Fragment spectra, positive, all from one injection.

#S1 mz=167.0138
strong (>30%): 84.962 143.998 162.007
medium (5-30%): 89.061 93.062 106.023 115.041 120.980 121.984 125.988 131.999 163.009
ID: Likely manganese adduct ion: MnC6H10NO+. (p = 0.63). It comes off at 29 s.

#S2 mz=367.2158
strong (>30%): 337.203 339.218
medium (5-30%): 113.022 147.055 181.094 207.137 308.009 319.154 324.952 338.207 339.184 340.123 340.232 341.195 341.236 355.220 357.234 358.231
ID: Neutral losses: CO to 339.218, C2H4 to 339.184, CH2O to 337.203. No confident formula. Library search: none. It comes off at 43 s.

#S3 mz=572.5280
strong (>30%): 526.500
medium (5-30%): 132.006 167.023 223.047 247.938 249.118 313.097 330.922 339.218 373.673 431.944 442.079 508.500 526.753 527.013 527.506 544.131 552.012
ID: Neutral losses: CH3NO to 527.506. Candidate ion formulas, none certain: C34H70NO5+ 0.20. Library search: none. It comes off at 256 s.

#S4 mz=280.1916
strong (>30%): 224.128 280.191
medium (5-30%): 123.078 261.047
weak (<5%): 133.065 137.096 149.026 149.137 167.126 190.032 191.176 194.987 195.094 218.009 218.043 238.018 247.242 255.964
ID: C16H26NO3+; most likely C16H25NO3 as [M+H]+. No structure assigned. This scan alone may not settle the call. (p = 0.74). It comes off at 446 s.
Assigned peaks: 133.065 C9H9O+; 137.096 C9H13O+; 224.128 C12H18NO3+; 280.191 precursor

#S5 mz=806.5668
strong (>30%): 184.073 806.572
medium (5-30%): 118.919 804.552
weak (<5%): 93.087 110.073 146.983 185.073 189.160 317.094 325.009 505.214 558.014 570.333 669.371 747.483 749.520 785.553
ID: Probably PC 38:6, C46H80NO8P, as [M+H]+. (p = 0.74). It comes off at 589 s.
Assigned peaks: 184.073 C5H15NO4P+; 806.572 precursor

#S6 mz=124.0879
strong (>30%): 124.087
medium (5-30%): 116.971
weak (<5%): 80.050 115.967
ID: C6H10N3+; most likely C6H9N3 as [M+H]+. No structure assigned. It comes off at 593 s.

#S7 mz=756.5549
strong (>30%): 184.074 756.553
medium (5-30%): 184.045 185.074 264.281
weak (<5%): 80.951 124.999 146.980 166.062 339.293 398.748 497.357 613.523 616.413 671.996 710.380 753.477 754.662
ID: C42H79NO8P+; most likely C42H78NO8P as [M+H]+. No structure assigned. Likely class: Glycerophospholipids. (p = 0.96). It comes off at 634 s.

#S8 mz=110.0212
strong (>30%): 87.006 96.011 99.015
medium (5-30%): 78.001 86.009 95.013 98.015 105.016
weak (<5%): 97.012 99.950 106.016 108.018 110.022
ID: No confident formula. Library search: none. It comes off at 891 s.

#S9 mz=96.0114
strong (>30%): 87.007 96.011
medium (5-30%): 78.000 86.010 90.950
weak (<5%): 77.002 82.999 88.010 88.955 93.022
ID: Neutral losses: H2O to 78.000. No confident formula. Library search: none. It comes off at 897 s.

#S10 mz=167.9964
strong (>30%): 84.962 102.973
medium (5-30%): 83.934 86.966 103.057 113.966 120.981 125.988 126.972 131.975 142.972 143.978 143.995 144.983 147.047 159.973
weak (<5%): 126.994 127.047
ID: Reads as inorganic or metal-containing ion. This scan alone may not settle the call. (p = 0.77). It comes off at 899 s.

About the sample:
Mass spectrometer: maXis
Study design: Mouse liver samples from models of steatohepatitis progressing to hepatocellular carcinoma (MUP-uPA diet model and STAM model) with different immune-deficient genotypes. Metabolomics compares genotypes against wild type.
Sample metadata: run type: blank
Data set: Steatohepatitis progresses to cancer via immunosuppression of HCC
